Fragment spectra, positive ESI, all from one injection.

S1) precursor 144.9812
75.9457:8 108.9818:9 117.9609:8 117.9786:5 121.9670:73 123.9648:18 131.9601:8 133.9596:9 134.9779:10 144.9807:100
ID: Likely inorganic or metal-containing ion. Retention time: 11.9 min.

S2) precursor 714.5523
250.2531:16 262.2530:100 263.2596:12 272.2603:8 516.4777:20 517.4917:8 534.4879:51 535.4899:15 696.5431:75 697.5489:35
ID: A weak lead: HexCer 34:2;O3, C40H75NO9, [M+H]+. Retention time: 11.7 min.
Peaks: 696.5431 = C40H74NO8+ | 534.4879 = C34H64NO3+ | 516.4777 = C34H62NO2+ | 272.2603 = C16H34NO2+ | 262.2530 = C18H32N+ | 250.2531 = C17H32N+

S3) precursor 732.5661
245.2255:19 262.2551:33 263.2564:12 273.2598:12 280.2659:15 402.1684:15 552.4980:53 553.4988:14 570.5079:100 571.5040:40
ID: Likely the lipid HexCer 34:1;O4 (C40H77NO10, [M+H]+). Retention time: 11.3 min.
Peaks: 571.5040 = C38H67O3+ | 570.5079 = C34H68NO5+ | 552.4980 = C34H66NO4+ | 245.2255 = C18H29+

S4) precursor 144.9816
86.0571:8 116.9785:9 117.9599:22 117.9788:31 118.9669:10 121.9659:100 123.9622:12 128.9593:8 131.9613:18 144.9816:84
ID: Likely inorganic or metal-containing ion. Retention time: 11.8 min.

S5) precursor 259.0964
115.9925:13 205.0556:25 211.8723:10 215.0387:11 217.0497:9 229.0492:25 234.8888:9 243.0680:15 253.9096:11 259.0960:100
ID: Ion formula probably C15H15O4+. Retention time: 11.3 min.

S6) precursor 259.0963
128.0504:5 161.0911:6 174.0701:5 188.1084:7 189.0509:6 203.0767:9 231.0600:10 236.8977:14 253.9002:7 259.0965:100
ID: Ion formula probably C15H15O4+. Retention time: 11.6 min.

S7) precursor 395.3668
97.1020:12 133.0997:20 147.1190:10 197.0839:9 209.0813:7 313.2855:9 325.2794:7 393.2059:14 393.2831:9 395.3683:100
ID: Ion formula probably C29H47+. A better scan would help confirm this. Retention time: 11.3 min.

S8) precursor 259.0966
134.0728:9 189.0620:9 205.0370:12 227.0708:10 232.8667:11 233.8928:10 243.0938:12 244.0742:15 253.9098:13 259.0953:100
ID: Ion formula probably C15H15O4+. Retention time: 11.9 min.

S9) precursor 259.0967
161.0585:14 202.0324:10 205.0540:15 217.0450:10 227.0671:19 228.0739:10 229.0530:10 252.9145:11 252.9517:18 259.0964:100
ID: Ion formula probably C15H15O4+. Retention time: 11.4 min.

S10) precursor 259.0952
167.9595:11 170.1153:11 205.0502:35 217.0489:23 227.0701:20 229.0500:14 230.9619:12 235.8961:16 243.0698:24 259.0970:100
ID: Ion formula probably C15H15O4+. Retention time: 11.4 min.

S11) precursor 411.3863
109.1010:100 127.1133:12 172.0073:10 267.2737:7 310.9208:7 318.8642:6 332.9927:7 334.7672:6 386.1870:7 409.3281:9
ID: Likely formula C26H50O3 ([M+H]+, ion C26H51O3+). A better scan would help confirm this. Retention time: 11.4 min.
Peaks: 109.1010 = C8H13+

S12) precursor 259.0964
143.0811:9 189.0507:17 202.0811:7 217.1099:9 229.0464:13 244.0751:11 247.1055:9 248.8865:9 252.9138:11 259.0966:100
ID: Likely formula C15H14O4 ([M+H]+, ion C15H15O4+). Retention time: 11.7 min.

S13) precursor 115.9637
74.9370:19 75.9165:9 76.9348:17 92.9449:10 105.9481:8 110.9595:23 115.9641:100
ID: Likely inorganic or metal-containing ion. A better scan would help confirm this. Retention time: 11.8 min.

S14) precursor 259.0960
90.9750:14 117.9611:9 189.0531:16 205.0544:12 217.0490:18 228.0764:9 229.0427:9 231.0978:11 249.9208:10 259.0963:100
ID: Ion formula probably C15H15O4+. Retention time: 11.8 min.

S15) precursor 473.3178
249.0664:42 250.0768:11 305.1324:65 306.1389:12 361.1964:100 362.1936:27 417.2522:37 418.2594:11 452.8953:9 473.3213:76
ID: Likely formula C29H45O3P ([M+H]+, ion C29H46O3P+). Retention time: 11.5 min.

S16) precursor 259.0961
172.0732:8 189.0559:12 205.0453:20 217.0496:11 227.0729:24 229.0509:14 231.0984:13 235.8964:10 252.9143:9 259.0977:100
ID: Ion formula probably C15H15O4+. Retention time: 11.5 min.

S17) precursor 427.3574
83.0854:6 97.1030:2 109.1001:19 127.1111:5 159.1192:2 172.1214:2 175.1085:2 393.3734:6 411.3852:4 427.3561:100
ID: Ion formula probably C29H47O2+. Retention time: 11.4 min.
Peaks: 427.3561 = C29H47O2+ (precursor) | 127.1111 = C8H15O+ | 109.1001 = C8H13+ | 83.0854 = C6H11+
Ranked candidates for C29H46O2 [M+H]+: CC(CC=CC(C)(C)O)C1CCC2C3C=CC45OCC3(CCC12C)C4CCCC5(C)C: 7% | CC(C)=CCCC(CO)C1CCC2C3CC=C4C(C)(C)C(=O)CCC4(C)C3CCC12C: 6% | CC(C)CCCC(C)C1CCC2(C)C3=C(CCC12C)C1(C)CCC(=O)C(C)C1CC3=O: 6% | none of these: 81%

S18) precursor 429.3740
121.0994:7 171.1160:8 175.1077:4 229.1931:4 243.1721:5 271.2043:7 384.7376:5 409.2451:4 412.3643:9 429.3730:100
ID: Ion formula probably C29H49O2+. A better scan would help confirm this. Retention time: 11.6 min.

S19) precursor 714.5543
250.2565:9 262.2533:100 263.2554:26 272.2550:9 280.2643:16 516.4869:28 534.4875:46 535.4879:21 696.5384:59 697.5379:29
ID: A weak lead: HexCer 34:2;O3, C40H75NO9, [M+H]+. Retention time: 11.7 min.
Peaks: 696.5384 = C40H74NO8+ | 535.4879 = C38H63O+ | 534.4875 = C34H64NO3+ | 280.2643 = C18H34NO+ | 262.2533 = C18H32N+

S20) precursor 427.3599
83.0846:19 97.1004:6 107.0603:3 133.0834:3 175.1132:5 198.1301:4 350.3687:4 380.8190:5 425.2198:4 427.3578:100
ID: Ion formula probably C29H47O2+. A better scan would help confirm this. Retention time: 11.4 min.

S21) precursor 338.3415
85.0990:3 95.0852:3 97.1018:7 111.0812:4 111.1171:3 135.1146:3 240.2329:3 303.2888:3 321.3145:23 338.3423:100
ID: Likely formula C22H43NO ([M+H]+, ion C22H44NO+). Retention time: 11.3 min.
Peaks: 338.3423 = C22H44NO+ (precursor) | 321.3145 = C22H41O+ | 240.2329 = C15H30NO+ | 111.1171 = C8H15+ | 111.0812 = C7H11O+ | 97.1018 = C7H13+ | 95.0852 = C7H11+

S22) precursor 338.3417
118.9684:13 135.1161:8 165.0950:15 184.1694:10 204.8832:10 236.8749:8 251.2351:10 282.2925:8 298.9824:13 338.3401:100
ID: Ion formula probably C22H44NO+. A better scan would help confirm this. Retention time: 11.5 min.

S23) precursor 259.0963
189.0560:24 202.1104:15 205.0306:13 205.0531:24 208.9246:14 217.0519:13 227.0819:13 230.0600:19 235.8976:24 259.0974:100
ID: Likely formula C15H14O4 ([M+H]+, ion C15H15O4+). Much of the strong signal is not assigned to this ion. Retention time: 11.7 min.

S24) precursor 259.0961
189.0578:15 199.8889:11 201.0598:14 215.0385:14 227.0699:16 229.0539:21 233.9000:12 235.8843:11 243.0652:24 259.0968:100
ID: Composition C15H15O4+; not identified further. Retention time: 11.6 min.

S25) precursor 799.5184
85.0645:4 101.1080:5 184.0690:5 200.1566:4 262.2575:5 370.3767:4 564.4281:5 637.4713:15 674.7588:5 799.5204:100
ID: Low-mass fragments fit 101.1080 C5H13N2+. No confident formula. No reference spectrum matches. Retention time: 11.7 min.

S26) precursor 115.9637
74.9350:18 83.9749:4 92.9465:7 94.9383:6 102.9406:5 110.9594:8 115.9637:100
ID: Likely inorganic or metal-containing ion. Retention time: 11.3 min.

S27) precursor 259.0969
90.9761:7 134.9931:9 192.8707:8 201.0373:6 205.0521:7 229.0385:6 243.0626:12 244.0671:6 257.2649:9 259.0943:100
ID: Composition C15H15O4+; not identified further. A better scan would help confirm this. Retention time: 11.8 min.

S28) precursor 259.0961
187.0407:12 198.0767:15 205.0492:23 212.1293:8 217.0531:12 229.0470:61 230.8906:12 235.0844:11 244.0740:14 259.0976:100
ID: Likely formula C15H14O4 ([M+H]+, ion C15H15O4+). Retention time: 11.3 min.

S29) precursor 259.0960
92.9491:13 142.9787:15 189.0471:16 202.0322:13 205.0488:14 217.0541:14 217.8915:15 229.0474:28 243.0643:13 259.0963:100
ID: Ion formula probably C15H15O4+. Retention time: 11.5 min.

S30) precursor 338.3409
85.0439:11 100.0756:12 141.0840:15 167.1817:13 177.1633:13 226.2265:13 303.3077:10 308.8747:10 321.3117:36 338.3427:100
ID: Ion formula probably C22H44NO+. Retention time: 11.3 min.

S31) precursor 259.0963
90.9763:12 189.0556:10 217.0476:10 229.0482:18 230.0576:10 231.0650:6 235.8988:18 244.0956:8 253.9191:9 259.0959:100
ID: Composition C15H15O4+; not identified further. Retention time: 11.7 min.

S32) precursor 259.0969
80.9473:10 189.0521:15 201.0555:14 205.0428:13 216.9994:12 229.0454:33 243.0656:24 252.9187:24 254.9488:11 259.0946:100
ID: Ion formula probably C15H15O4+. Retention time: 11.5 min.

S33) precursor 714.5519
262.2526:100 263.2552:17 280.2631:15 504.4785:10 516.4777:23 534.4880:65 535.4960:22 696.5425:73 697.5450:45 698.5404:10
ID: A weak lead: HexCer 34:2;O3, C40H75NO9, [M+H]+. Retention time: 11.6 min.
Peaks: 696.5425 = C40H74NO8+ | 534.4880 = C34H64NO3+ | 516.4777 = C34H62NO2+ | 504.4785 = C33H62NO2+ | 280.2631 = C18H34NO+ | 262.2526 = C18H32N+

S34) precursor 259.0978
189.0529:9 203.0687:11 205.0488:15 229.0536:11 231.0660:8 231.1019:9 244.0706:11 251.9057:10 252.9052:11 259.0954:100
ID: Tentatively Ptaeroxylin, CC1=CCc2c(cc3oc(C)cc(=O)c3c2O)OC1 (C15H14O4, [M+H]+). Retention time: 11.6 min.

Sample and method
Organism: Citrus sinensis
Acquired on: maXis 4G
Preparation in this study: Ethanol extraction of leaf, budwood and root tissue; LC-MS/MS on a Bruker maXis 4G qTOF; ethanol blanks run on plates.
Setting: orchard grove
Disease rating: 0.5
Strain: Parson Brown scion
Genotype: rootstock Sour Orange
Extract: ethanol
Material: Roots
Data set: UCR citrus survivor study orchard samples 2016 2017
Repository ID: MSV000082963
